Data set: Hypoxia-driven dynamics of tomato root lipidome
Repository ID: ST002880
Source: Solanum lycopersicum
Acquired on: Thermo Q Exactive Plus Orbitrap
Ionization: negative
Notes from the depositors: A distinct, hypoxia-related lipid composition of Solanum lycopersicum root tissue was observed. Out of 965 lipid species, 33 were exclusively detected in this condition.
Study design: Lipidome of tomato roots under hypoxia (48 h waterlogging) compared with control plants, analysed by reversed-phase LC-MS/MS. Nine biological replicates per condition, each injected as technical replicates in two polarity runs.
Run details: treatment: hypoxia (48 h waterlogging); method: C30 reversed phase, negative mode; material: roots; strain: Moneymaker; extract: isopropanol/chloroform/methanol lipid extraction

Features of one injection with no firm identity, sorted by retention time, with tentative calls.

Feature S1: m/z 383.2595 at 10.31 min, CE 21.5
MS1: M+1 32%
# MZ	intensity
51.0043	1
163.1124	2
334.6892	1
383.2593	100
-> Ion formula probably C25H35O3-.

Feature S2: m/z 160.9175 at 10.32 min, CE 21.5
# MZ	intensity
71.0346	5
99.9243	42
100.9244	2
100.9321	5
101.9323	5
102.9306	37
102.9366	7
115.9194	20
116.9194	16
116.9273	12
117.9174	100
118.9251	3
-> Likely inorganic or metal-containing ion. The spectrum may be mixed.

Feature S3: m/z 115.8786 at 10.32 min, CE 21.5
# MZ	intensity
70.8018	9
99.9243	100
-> Likely inorganic or metal-containing ion. A better scan would help confirm this. The spectrum may be mixed.
